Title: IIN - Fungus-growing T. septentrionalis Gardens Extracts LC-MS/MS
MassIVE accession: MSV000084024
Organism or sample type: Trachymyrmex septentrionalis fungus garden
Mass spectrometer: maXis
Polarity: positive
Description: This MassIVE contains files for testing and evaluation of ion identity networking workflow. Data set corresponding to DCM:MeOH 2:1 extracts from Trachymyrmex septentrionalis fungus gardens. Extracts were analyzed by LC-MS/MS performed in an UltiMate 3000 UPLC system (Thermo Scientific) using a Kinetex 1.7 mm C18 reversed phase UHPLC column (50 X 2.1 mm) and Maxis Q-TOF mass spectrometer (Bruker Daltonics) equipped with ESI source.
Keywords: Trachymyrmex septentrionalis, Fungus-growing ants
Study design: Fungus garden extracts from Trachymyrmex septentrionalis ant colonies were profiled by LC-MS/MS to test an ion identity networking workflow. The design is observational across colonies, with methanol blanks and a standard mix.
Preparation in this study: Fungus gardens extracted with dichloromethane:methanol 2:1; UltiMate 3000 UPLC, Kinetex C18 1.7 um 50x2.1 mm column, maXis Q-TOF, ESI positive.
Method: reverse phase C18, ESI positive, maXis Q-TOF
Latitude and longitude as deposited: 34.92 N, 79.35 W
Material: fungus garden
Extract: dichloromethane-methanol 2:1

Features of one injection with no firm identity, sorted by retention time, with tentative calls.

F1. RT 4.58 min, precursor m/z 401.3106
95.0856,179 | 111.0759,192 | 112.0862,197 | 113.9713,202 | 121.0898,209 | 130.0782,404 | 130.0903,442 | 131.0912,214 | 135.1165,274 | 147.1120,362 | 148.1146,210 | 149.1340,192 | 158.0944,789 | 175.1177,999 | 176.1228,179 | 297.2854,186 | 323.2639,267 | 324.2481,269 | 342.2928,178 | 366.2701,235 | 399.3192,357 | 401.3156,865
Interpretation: Precursor loses C6H6 to 323.2639. Small ions: 147.1120 C6H15N2O2+, 135.1165 C10H15+, 95.0856 C7H11+.

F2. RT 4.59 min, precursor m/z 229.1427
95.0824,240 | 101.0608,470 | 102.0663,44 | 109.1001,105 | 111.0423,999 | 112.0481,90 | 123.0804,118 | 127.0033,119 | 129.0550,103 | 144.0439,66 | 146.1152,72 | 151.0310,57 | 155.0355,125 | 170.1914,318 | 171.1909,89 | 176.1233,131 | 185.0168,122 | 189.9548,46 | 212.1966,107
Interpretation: Ion formula probably C12H21O4+. Much of the strong signal is not assigned to this ion.

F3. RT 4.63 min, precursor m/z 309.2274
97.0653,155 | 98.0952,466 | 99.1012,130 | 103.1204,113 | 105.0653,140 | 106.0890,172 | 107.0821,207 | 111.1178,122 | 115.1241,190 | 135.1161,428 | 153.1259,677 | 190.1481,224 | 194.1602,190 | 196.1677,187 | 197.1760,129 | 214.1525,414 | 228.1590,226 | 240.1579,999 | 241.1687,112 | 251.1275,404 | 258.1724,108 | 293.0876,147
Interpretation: Small ions: 115.1241 C6H15N2+, 111.1178 C8H15+, 105.0653 C3H9N2O2+, 98.0952 C6H12N+.

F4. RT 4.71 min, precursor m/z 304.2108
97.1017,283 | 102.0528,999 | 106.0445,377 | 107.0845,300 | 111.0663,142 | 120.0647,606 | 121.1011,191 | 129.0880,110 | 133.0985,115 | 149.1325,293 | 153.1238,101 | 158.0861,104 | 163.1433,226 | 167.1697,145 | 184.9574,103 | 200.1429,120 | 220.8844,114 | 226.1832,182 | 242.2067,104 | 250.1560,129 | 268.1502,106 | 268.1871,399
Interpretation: Likely formula C15H29NO5 ([M+H]+, ion C15H30NO5+).

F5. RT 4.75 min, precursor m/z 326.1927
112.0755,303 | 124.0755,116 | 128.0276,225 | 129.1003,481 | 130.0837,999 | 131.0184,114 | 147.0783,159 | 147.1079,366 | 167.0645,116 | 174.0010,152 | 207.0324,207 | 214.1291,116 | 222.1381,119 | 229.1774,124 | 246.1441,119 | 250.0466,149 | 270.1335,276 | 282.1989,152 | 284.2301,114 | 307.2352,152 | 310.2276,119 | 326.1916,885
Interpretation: Ion formula probably C15H29NNaO5+. This ion alone may not settle the call.

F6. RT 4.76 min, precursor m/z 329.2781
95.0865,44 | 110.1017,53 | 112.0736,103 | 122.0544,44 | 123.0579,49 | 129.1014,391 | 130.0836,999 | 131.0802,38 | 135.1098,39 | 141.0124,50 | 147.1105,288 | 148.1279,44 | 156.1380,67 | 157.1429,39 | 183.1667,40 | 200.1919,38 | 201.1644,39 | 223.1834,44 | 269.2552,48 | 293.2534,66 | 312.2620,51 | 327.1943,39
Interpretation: Ion formula probably C18H37N2O3+. Much of the strong signal is not assigned to this ion.

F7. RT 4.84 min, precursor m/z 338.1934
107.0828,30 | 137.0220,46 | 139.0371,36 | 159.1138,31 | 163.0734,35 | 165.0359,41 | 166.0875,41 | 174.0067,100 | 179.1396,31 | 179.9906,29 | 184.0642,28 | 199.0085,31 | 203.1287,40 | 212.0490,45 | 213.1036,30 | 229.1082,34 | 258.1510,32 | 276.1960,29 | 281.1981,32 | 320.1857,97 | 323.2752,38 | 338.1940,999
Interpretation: Ion formula C16H29NNaO5+; adduct and structure open. This ion alone may not settle the call.

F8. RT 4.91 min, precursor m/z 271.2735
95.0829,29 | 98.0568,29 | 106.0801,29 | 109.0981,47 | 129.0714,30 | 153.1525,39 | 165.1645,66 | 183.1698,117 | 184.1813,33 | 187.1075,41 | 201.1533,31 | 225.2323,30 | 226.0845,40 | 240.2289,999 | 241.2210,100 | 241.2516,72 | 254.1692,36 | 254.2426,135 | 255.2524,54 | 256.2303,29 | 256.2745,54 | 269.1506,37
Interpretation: Ion formula probably C16H35N2O+. This scan alone may not settle the call. Much of the strong signal is not assigned to this ion.

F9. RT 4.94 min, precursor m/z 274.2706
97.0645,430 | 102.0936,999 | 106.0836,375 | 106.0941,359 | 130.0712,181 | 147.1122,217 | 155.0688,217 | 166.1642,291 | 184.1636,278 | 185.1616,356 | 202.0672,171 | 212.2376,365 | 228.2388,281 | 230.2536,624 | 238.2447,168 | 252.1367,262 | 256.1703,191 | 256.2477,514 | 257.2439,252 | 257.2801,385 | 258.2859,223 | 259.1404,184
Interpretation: Precursor loses NH3 to 257.2439.

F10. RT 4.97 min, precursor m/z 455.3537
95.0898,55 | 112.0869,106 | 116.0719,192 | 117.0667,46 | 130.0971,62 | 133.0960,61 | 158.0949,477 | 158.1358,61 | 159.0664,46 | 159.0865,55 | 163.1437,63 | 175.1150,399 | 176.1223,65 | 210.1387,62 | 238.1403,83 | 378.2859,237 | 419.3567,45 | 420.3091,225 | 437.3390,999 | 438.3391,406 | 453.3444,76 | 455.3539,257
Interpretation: Ion formula probably C30H47O3+. Estimated probability 0.58.
Assigned peaks: 437.3390 C30H45O2+ (H2O lost); 455.3539 C30H47O3+ (precursor)

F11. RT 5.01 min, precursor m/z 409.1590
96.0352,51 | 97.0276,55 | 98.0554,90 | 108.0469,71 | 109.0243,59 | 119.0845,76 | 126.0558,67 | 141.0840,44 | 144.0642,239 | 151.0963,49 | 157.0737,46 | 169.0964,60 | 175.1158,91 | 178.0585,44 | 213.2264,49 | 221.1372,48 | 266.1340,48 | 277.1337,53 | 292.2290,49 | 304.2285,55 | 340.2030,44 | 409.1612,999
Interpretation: Ion formula probably C22H26NaO6+. This scan alone may not settle the call.

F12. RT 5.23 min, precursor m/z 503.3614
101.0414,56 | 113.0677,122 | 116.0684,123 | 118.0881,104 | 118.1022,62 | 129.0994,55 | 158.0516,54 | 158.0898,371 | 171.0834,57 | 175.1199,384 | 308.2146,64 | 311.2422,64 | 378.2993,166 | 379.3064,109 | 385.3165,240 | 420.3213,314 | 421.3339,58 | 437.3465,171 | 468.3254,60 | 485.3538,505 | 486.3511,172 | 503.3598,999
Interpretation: Precursor loses H2O to 485.3538, H2O + NH3 to 468.3254.

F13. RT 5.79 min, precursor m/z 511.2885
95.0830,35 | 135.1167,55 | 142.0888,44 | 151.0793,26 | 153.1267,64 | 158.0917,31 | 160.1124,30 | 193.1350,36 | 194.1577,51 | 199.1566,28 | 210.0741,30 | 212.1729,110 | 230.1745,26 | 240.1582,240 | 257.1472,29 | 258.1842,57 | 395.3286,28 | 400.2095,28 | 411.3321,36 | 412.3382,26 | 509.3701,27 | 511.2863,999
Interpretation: Small ions: 160.1124 C11H14N+, 135.1167 C10H15+.

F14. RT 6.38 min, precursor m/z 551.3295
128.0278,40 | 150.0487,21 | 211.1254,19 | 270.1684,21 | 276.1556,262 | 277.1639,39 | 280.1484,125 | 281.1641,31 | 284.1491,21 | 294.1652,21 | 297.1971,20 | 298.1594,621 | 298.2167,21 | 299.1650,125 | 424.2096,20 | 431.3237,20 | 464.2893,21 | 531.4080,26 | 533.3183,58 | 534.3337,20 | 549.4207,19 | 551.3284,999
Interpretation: Likely formula C27H48N2O8 ([M+Na]+, ion C27H48N2NaO8+). Estimated probability 0.72.
Structure candidates for C27H48N2O8 [M+Na]+, most likely first: serratamolide D, CCCCCCCCC1CC(O)=NC(CO)C(=O)OC(CCCCCCC)CC(O)=NC(CO)C(=O)O1 43%; other 57%
Assigned peaks: 276.1556 C14H23NNaO3+; 277.1639 C13H25O6+; 298.1594 C22H20N+; 533.3183 C27H46N2NaO7+ (H2O lost); 551.3284 C27H48N2NaO8+ (precursor)

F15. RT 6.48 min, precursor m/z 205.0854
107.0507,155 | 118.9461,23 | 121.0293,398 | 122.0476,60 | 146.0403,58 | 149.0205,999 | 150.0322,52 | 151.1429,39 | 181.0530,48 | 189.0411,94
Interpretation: Ion formula C12H13O3+; adduct and structure open. Much of the strong signal is not assigned to this ion.

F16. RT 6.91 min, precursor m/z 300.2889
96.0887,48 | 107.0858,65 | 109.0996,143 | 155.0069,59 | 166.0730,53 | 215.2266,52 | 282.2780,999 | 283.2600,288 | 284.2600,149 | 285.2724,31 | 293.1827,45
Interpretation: Likely formula C18H37NO2 ([M+H]+, ion C18H38NO2+). This scan alone may not settle the call. Estimated probability 0.85.
Assigned peaks: 107.0858 C8H11+ (C10H27NO2 lost); 282.2780 C18H36NO+ (H2O lost); 284.2600 C17H34NO2+ (CH4 lost)

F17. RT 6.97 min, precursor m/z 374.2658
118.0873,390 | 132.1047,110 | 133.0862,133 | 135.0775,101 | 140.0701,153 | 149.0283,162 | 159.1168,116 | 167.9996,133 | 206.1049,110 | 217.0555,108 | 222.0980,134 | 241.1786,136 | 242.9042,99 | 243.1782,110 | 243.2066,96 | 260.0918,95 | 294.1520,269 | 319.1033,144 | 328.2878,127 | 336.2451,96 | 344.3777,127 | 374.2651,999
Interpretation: Small ions: 159.1168 C12H15+, 118.0873 C5H12NO2+.

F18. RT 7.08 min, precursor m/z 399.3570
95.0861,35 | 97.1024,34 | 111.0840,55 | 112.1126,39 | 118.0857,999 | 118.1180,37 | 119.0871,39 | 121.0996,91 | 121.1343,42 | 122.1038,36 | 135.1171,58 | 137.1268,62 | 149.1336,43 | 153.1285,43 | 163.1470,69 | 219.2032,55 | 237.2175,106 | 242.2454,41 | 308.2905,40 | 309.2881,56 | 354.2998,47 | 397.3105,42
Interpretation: Ion formula probably C23H47N2O3+. This scan alone may not settle the call. Estimated probability 0.79.
Assigned peaks: 118.0857 C5H12NO2+; 135.1171 C10H15+; 149.1336 C11H17+; 153.1285 C10H17O+; 163.1470 C12H19+; 309.2881 C19H37N2O+ (C4H10O2 lost); 354.2998 C21H40NO3+ (C2H7N lost)

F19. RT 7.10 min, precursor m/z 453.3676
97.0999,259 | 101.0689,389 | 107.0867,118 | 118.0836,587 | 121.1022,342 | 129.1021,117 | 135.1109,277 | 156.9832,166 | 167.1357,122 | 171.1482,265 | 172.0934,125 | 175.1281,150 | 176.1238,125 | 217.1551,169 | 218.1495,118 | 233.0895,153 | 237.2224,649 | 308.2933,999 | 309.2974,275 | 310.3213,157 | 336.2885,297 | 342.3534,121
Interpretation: Ion formula probably C26H49N2O4+. Estimated probability 0.80.
Assigned peaks: 97.0999 C7H13+; 107.0867 C8H11+; 121.1022 C9H13+; 129.1021 C6H13N2O+; 171.1482 C9H19N2O+; 217.1551 C10H21N2O3+; 237.2224 C16H29O+; 308.2933 C20H38NO+ (C6H11NO3 lost); 336.2885 C21H38NO2+ (C5H11NO2 lost)

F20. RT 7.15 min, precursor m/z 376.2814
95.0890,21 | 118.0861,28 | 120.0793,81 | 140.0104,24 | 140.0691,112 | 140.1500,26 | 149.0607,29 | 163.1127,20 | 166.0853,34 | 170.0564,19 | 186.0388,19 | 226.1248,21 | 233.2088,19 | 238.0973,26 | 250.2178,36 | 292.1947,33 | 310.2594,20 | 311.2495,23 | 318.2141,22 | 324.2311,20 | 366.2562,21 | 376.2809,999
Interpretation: Tentative formulas, best first: C23H38NO3+ 0.18. Small ions: 163.1127 C11H15O+, 118.0861 C5H12NO2+.

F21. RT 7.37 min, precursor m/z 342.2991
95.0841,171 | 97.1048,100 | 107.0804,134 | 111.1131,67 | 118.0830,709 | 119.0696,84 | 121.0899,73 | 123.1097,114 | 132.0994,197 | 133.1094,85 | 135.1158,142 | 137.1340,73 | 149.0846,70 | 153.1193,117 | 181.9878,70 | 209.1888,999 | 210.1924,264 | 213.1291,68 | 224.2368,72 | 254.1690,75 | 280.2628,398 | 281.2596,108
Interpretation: Ion formula probably C20H40NO3+. Much of the strong signal is not assigned to this ion.

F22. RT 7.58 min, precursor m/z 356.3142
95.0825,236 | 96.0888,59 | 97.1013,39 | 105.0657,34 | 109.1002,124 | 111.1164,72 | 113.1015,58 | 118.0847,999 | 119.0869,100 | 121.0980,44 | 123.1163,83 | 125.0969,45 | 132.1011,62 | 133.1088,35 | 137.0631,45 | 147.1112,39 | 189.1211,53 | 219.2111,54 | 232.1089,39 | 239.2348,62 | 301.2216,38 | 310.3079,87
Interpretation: Ion formula C21H42NO3+; adduct and structure open. Much of the strong signal is not assigned to this ion.
